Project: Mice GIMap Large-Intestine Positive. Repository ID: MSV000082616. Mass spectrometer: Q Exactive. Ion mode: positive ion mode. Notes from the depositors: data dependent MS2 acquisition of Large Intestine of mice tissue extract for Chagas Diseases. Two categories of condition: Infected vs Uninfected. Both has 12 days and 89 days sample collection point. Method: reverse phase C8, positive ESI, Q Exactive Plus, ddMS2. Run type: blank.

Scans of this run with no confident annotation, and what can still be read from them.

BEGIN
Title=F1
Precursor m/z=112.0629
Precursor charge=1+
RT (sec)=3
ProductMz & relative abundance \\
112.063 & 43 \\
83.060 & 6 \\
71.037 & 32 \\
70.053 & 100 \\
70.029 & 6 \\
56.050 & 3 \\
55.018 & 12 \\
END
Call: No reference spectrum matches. No formula scored well. Precursor loses C2H2O to 70.053. Low-mass fragments fit 83.060 C4H7N2+, 70.029 C3H4NO+, 55.018 C3H3O+.

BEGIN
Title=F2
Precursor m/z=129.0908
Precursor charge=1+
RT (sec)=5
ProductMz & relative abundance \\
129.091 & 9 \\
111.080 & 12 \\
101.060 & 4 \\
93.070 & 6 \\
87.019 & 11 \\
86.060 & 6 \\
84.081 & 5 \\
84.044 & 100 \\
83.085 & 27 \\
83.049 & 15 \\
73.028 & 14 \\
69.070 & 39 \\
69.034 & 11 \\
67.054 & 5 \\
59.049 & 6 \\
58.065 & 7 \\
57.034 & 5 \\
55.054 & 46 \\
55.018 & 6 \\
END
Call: Composition C7H13O2+; not identified further. Another ion of the same compound would help confirm this. Estimated probability 0.98.
Peaks:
  129.091: C7H13O2+ (precursor)
  111.080: C7H11O+
  101.060: C5H9O2+
  93.070: C7H9+
  83.085: C6H11+
  83.049: C5H7O+
  73.028: C3H5O2+
  69.070: C5H9+
  69.034: C4H5O+
  67.054: C5H7+
  59.049: C3H7O+
  57.034: C3H5O+
  55.054: C4H7+
  55.018: C3H3O+

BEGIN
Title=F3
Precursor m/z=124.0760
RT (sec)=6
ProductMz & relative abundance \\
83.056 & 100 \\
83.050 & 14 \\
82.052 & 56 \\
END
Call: Ion formula probably C7H10NO+. Possibly formed in the source.

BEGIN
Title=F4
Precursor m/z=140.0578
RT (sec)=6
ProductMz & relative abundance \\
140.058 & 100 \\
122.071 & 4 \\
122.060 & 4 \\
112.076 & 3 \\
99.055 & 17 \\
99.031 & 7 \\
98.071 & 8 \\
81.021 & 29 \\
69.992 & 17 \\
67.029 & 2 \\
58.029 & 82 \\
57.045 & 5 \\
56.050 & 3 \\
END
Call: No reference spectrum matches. No formula scored well. Low-mass fragments fit 99.055 C4H7N2O+, 57.045 C2H5N2+.

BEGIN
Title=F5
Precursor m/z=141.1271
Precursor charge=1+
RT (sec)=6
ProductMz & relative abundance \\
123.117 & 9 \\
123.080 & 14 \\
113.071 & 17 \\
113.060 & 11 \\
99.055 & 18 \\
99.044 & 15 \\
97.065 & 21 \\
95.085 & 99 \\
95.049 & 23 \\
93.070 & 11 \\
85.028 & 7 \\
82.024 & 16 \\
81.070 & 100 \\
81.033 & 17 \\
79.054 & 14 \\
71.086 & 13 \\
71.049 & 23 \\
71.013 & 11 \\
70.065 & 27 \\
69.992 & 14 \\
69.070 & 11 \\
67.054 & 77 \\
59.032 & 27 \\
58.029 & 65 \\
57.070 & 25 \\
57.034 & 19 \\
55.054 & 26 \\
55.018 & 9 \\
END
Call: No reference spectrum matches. No formula scored well. Precursor loses C2H6O to 95.085. Low-mass fragments fit 123.117 C9H15+, 97.065 C6H9O+, 95.085 C7H11+, 81.070 C6H9+, 71.086 C5H11+, 71.049 C4H7O+, 70.065 C4H8N+, 69.070 C5H9+, 67.054 C5H7+, 57.070 C4H9+, 57.034 C3H5O+, 55.054 C4H7+, 55.018 C3H3O+. Possible markers: 70.065 (proline immonium).

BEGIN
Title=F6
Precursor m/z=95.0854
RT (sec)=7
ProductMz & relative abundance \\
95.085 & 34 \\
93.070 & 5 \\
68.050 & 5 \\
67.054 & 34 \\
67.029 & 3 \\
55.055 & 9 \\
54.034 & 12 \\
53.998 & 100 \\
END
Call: Composition C7H11+; not identified further. This scan alone may not settle the call. Much of the strong signal is not assigned to this ion.

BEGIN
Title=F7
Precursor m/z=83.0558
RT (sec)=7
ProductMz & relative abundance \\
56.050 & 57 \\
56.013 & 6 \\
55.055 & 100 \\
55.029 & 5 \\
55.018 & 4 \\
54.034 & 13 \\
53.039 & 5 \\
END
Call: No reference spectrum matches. No formula scored well.

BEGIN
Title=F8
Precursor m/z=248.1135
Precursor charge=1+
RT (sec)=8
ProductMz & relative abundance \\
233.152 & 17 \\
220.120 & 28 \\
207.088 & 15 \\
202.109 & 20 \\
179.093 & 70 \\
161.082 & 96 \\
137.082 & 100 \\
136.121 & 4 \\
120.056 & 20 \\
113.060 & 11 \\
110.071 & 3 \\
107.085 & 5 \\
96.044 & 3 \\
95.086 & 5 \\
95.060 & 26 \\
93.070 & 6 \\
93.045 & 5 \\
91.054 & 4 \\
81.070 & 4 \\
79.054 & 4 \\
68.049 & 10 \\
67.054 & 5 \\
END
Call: Ion formula probably C11H14N5O2+. Estimated probability 0.61.
Peaks:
  220.120: C10H14N5O+
  207.088: C9H11N4O2+
  202.109: C10H12N5+
  179.093: C8H11N4O+
  161.082: C8H9N4+
  137.082: C6H9N4+
  120.056: C6H6N3+
  113.060: C6H9O2+
  107.085: C8H11+
  95.086: C7H11+
  95.060: C5H7N2+
  93.070: C7H9+
  93.045: C5H5N2+
  91.054: C7H7+
  81.070: C6H9+
  68.049: C4H6N+
  67.054: C5H7+

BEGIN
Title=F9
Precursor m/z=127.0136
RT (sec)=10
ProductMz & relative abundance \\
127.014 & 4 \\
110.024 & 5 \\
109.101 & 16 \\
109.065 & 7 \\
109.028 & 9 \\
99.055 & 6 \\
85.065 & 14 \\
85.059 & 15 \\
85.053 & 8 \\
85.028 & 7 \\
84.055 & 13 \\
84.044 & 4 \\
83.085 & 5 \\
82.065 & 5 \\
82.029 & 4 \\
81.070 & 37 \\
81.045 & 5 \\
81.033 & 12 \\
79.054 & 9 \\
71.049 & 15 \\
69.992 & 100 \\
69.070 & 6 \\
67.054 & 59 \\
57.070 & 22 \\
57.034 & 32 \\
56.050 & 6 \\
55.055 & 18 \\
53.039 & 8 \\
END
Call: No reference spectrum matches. No formula scored well.

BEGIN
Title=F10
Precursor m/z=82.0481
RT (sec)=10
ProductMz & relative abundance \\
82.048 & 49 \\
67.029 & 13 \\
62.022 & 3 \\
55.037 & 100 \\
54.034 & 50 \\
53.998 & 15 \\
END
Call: Composition C4H5N2+; not identified further. What was isolated is the M+1 isotope of that ion.

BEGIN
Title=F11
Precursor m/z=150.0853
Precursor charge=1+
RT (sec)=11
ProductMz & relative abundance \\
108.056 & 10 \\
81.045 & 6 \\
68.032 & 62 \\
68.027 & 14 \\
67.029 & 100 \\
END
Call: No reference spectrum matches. No formula scored well.

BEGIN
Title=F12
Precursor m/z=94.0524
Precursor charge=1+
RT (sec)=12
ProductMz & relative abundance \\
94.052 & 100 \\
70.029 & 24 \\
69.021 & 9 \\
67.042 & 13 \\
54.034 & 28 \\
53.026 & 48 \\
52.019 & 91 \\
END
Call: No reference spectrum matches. No formula scored well. Precursor loses HCN to 67.042. Low-mass fragments fit 54.034 C3H4N+, 52.019 C3H2N+.

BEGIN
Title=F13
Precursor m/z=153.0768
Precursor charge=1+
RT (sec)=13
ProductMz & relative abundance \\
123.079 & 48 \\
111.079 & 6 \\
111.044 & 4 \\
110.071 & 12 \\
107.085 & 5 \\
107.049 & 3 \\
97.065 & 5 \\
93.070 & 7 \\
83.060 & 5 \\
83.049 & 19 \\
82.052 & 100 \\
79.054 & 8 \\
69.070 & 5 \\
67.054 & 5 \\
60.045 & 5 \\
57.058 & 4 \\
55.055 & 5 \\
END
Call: Ion C6H9N4O+, likely [M+H]+ of C6H8N4O; structure open. Estimated probability 0.78.
Peaks:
  110.071: C5H8N3+
  83.060: C4H7N2+
  60.045: C2H6NO+
  55.055: C4H7+
Structure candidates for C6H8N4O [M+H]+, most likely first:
  7% 2-methyl-5-(nitrosomethyl)pyrimidin-4-amine, Cc1ncc(CN=O)c(N)n1
  4% N-(2,6-dimethylpyrimidin-4-yl)nitrous amide, Cc1cc(NN=O)nc(C)n1
  89% other

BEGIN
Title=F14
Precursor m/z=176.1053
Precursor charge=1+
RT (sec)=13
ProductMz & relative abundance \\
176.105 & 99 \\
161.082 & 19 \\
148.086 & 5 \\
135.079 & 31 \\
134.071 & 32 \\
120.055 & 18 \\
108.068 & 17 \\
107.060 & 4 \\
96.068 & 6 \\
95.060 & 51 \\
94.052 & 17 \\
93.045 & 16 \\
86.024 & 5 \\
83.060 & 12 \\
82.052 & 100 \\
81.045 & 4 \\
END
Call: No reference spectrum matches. No formula scored well. Low-mass fragments fit 161.082 C8H9N4+, 148.086 C8H10N3+, 134.071 C7H8N3+, 120.055 C6H6N3+.

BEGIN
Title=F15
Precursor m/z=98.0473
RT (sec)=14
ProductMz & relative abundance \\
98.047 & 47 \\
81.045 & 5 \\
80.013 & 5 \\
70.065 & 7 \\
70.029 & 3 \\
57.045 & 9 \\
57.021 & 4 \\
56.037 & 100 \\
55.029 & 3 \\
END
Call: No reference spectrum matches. No formula scored well. Precursor loses C2H2O to 56.037. Low-mass fragments fit 57.045 C2H5N2+.

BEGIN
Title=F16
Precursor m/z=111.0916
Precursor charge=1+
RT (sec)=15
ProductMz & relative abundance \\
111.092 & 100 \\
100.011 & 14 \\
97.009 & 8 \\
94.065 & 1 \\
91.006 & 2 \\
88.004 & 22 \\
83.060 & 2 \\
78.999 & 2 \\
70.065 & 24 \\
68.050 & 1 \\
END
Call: Composition C6H11N2+; not identified further.

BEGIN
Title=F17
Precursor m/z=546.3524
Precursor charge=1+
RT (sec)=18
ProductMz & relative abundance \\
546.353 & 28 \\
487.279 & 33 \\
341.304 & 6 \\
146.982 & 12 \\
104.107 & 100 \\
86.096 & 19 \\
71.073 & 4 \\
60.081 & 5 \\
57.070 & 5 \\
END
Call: Ion C26H54NNaO7P+, likely [M+Na]+ of C26H54NO7P; structure open. Estimated probability 0.99.
Peaks:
  546.353: C26H54NNaO7P+ (precursor)
  487.279: C23H45NaO7P+
  341.304: C21H41O3+
  146.982: C2H5NaO4P+
  104.107: C5H14NO+
  86.096: C5H12N+
  60.081: C3H10N+
  57.070: C4H9+

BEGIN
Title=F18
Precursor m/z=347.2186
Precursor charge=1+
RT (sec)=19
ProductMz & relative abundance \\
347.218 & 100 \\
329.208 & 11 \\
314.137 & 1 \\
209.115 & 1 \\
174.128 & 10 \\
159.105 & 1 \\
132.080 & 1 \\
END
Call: A weak lead: FA 18:3;O2 methyl ester, C19H32O4, [M+Na]+. Another ion of the same compound would help confirm this. Estimated probability 0.56.
Peaks:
  347.218: C19H32NaO4+ (precursor)
  329.208: C19H30NaO3+
  209.115: C10H18NaO3+

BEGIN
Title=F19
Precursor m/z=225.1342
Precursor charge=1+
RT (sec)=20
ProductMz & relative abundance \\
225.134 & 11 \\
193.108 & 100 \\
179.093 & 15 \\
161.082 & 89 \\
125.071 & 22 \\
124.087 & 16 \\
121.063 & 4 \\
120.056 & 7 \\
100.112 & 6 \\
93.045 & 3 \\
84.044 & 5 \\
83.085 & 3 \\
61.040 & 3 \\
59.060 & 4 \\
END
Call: Tentatively COC(CNc1c(C#N)c(C)nn1C)OC (C10H16N4O2, [M+H]+). Estimated probability 0.54.
Peaks:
  225.134: C10H17N4O2+ (precursor)
  193.108: C9H13N4O+
  179.093: C8H11N4O+
  161.082: C8H9N4+
  125.071: C6H9N2O+
  124.087: C6H10N3+
  120.056: C6H6N3+
  100.112: C6H14N+
  84.044: C4H6NO+
  59.060: C2H7N2+
Structure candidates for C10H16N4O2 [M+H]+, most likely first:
  54% COC(CNc1c(C#N)c(C)nn1C)OC
  46% other
